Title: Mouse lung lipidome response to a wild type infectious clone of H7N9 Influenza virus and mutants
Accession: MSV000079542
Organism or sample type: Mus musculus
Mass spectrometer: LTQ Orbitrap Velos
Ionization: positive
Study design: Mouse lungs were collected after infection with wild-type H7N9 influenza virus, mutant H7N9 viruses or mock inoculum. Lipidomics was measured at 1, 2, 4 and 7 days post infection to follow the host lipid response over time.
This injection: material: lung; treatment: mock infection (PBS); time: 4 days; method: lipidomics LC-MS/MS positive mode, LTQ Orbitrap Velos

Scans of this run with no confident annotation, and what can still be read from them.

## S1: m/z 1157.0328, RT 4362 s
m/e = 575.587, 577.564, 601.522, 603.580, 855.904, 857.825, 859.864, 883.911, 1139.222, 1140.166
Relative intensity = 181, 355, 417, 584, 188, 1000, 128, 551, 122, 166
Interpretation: Tentative composition C73H136NO8+. The selected precursor is its M+2 isotope peak.

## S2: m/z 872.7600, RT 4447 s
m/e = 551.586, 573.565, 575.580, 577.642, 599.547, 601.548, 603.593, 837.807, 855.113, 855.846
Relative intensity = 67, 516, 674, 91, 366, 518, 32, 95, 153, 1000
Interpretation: Tentative composition C55H102NO6+. This scan alone may not settle the call.

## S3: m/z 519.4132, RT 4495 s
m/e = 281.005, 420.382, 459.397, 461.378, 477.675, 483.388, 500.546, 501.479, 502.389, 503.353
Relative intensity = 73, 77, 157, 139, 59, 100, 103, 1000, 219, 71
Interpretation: Tentative composition C31H55N2O4+.

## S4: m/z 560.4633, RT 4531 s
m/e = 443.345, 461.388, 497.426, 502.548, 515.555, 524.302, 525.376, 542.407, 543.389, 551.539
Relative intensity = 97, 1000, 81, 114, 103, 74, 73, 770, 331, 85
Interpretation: Tentative composition C35H62NO4+. This scan alone may not settle the call.

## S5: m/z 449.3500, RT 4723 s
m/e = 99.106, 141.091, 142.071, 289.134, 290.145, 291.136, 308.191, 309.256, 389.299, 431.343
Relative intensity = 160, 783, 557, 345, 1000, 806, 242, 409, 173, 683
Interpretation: Small ions: 141.091 C8H13O2+.

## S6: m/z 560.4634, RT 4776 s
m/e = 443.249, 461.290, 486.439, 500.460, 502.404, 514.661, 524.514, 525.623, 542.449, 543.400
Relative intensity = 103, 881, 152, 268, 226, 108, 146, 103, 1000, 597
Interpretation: Tentative composition C35H62NO4+. This scan alone may not settle the call.

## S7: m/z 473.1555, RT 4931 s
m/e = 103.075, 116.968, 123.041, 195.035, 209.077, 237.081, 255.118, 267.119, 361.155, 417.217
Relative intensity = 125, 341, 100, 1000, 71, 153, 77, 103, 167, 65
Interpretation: Small ions: 103.075 C5H11O2+.

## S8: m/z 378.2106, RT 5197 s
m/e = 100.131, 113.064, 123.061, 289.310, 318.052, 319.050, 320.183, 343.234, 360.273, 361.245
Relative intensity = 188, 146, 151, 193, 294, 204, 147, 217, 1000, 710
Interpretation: No confident match or formula.
